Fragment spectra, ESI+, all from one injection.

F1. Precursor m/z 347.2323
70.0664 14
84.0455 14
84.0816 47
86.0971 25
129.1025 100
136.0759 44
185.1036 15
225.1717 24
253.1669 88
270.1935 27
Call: Formula candidates: C20H31N2O3+ 0.53. Top candidate: [M+H]+ of C20H30N2O3. If C20H31N2O3+: fragment formulas: 136.0759 C8H10NO+, 86.0971 C5H12N+, 84.0816 C5H10N+, 84.0455 C4H6NO+, 70.0664 C4H8N+. RT = 3.0 min

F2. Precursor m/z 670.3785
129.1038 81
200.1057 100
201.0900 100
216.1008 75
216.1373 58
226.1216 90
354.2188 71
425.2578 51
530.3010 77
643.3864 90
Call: Unassigned. RT = 3.3 min

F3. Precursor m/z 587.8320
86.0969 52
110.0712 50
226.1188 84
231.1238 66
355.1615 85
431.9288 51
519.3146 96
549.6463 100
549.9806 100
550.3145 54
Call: Low-mass fragments fit 86.0969 C5H12N+. Often a marker: 86.0969 (leucine or isoleucine immonium); isomers are possible. RT = 3.1 min

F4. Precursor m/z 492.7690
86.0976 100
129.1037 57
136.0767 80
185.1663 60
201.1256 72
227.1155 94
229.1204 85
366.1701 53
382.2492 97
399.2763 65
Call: Low-mass fragments fit 86.0976 C5H12N+. Often a marker: 86.0976 (leucine or isoleucine immonium); isomers are possible. RT = 2.9 min

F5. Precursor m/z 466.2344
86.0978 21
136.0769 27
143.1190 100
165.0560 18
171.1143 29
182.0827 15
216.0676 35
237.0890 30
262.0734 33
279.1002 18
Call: C21H32N5O7+; most likely C21H31N5O7 as [M+H]+. No structure assigned. Class: Polypeptides. A better scan would help confirm this. RT = 2.6 min.
Peaks: 262.0734 = C13H12NO5+ | 171.1143 = C8H15N2O2+ | 165.0560 = C9H9O3+ | 143.1190 = C7H15N2O+ | 136.0769 = C8H10NO+ | 86.0978 = C5H12N+
Chance of each structure for C21H31N5O7 [M+H]+: 12% CC(C)CC(NC(=O)CN)C(=O)NC(CC(N)=O)C(=O)NC(Cc1ccc(O)cc1)C(=O)O (in silico) | 88% other

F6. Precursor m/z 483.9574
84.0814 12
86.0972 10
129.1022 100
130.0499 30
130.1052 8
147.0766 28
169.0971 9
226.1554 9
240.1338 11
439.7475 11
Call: Low-mass fragments fit 86.0972 C5H12N+, 84.0814 C5H10N+. RT = 3.1 min

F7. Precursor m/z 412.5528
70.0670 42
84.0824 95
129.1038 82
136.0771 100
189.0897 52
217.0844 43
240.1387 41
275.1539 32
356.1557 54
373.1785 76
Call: Low-mass fragments fit 84.0824 C5H10N+. Often a marker: 84.0824 (lysine or pipecolate immonium); isomers are possible. RT = 2.9 min

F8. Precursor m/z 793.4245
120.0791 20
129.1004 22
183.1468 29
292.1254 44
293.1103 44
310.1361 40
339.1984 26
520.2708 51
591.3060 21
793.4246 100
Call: Not annotated. RT = 3.6 min

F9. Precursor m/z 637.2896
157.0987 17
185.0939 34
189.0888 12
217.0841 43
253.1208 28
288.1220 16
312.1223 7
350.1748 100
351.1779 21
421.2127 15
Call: Formula candidates: C38H41N2O7+ 0.20. RT = 2.9 min

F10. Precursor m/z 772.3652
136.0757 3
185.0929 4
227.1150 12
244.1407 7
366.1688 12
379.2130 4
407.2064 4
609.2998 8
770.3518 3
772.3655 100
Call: C35H50N9O11+; most likely C35H49N9O11 as [M+H]+. No structure assigned. A better scan would help confirm this. RT = 2.5 min.
Peaks: 772.3655 = C35H50N9O11+ (precursor) | 244.1407 = C9H18N5O3+ | 185.0929 = C8H13N2O3+ | 136.0757 = C8H10NO+
Chance of each structure for C35H49N9O11 [M+H]+: 16% N=C(N)NCCCC(NC(=O)C(N)CO)C(=O)NC(Cc1ccc(O)cc1)C(=O)N1CCCC1C(=O)NC(CO)C(=O)NC(Cc1ccc(O)cc1)C(=O)O (in silico) | 84% other

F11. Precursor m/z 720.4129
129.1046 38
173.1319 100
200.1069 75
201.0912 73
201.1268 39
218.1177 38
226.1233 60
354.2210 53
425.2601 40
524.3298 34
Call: Formula candidates: C35H62NO14+ 0.14. RT = 3.4 min

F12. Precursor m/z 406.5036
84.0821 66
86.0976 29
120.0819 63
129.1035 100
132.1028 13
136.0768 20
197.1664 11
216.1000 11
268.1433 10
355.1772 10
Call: Low-mass fragments fit 86.0976 C5H12N+, 84.0821 C5H10N+. Often a marker: 86.0976 (leucine or isoleucine immonium), 84.0821 (lysine or pipecolate immonium); isomers are possible. RT = 2.9 min

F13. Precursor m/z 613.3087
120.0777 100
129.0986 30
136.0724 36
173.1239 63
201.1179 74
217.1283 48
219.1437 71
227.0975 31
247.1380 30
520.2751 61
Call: No confident match or formula. RT = 3.8 min

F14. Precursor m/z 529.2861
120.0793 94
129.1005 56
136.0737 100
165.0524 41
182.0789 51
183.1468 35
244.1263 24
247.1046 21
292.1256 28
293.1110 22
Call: No confident match or formula. RT = 3.6 min

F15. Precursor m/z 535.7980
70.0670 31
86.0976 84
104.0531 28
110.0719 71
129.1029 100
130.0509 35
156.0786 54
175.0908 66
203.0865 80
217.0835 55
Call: Low-mass fragments fit 86.0976 C5H12N+. Often a marker: 86.0976 (leucine or isoleucine immonium); isomers are possible. RT = 3.0 min

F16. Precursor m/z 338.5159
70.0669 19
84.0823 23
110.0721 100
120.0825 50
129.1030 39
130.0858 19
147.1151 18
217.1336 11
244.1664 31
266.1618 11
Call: Low-mass fragments fit 84.0823 C5H10N+. Often a marker: 84.0823 (lysine or pipecolate immonium); isomers are possible. RT = 2.6 min

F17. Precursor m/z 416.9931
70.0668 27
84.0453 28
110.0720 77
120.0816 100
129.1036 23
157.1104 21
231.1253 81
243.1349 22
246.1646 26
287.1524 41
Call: Low-mass fragments fit 84.0453 C4H6NO+, 70.0668 C4H8N+. Often a marker: 84.0453 (glutamate or glutamine fragment), 70.0668 (proline immonium); isomers are possible. RT = 2.6 min

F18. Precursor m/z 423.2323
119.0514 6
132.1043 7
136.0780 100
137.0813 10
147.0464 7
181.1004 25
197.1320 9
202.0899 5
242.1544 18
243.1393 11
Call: Best ion formula, uncertain: C18H35N2O9+. This ion alone may not settle the call. Much of the strong signal is not assigned to this ion. RT = 2.8 min

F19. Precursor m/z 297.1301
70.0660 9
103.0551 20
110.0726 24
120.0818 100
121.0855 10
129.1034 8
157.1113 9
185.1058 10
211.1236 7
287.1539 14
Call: Low-mass fragments fit 70.0660 C4H8N+. RT = 2.7 min

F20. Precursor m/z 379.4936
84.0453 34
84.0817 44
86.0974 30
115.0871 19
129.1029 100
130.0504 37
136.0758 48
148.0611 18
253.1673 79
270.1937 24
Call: Low-mass fragments fit 115.0871 C5H11N2O+, 86.0974 C5H12N+, 84.0817 C5H10N+, 84.0453 C4H6NO+. Often a marker: 86.0974 (leucine or isoleucine immonium), 84.0817 (lysine or pipecolate immonium), 84.0453 (glutamate or glutamine fragment); isomers are possible. RT = 3.0 min

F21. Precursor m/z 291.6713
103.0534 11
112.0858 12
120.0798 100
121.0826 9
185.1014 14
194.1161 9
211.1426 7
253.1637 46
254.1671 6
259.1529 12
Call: Unknown. RT = 3.5 min

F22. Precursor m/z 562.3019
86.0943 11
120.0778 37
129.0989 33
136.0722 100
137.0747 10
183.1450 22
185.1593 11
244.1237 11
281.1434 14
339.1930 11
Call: Not annotated. RT = 3.8 min

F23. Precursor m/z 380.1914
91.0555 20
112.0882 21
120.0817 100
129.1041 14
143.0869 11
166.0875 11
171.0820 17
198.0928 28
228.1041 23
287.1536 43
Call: Unknown. RT = 2.7 min

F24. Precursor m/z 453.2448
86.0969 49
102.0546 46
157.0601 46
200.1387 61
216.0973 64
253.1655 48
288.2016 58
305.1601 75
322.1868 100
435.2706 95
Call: Low-mass fragments fit 102.0546 C4H8NO2+, 86.0969 C5H12N+. Often a marker: 86.0969 (leucine or isoleucine immonium); isomers are possible. RT = 3.5 min

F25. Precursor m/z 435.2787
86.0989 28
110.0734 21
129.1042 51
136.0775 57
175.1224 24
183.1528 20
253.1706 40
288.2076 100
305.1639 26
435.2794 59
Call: Unknown. RT = 3.4 min

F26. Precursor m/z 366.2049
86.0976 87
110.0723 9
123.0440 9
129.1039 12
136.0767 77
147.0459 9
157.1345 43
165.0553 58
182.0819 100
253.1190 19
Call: C18H28N3O5+; most likely C18H27N3O5 as [M+H]+. No structure assigned. A better scan would help confirm this. RT = 2.6 min.
Peaks: 182.0819 = C9H12NO3+ | 165.0553 = C9H9O3+ | 157.1345 = C8H17N2O+ | 136.0767 = C8H10NO+ | 123.0440 = C7H7O2+ | 86.0976 = C5H12N+
Chance of each structure for C18H27N3O5 [M+H]+: 6% Ile-Ala-Tyr, CCC(C)C(N)C(=O)NC(C)C(=O)NC(Cc1ccc(O)cc1)C(=O)O | 5% Leu-Ala-Tyr, CC(C)CC(N)C(=O)NC(C)C(=O)NC(Cc1ccc(O)cc1)C(=O)O | 89% other

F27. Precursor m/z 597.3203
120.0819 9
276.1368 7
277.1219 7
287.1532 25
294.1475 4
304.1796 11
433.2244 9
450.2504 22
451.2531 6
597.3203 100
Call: C29H41N8O6+; most likely C29H40N8O6 as [M+H]+. No structure assigned. A better scan would help confirm this. RT = 2.6 min.
Peaks: 597.3203 = C29H41N8O6+ (precursor) | 450.2504 = C25H32N5O3+ | 433.2244 = C25H29N4O3+ | 287.1532 = C20H19N2+
Chance of each structure for C29H40N8O6 [M+H]+: 16% N=C(N)NCCCC(NC(=O)C(N)Cc1ccccc1)C(=O)NC(CCC(N)=O)C(=O)NC(Cc1ccccc1)C(=O)O (in silico) | 84% other

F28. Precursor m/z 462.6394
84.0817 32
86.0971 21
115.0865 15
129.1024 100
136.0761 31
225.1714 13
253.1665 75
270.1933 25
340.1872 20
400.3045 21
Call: Low-mass fragments fit 115.0865 C5H11N2O+, 86.0971 C5H12N+, 84.0817 C5H10N+. Often a marker: 86.0971 (leucine or isoleucine immonium), 84.0817 (lysine or pipecolate immonium); isomers are possible. RT = 3.1 min

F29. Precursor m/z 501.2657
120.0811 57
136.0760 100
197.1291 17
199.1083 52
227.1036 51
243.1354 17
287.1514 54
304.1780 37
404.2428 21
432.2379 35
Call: No annotation. RT = 3.5 min

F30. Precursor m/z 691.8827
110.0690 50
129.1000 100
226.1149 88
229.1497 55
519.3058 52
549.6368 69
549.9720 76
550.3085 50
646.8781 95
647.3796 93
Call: Unassigned. RT = 3.7 min

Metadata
Sample origin: Mus musculus
Instrument: impact
Method: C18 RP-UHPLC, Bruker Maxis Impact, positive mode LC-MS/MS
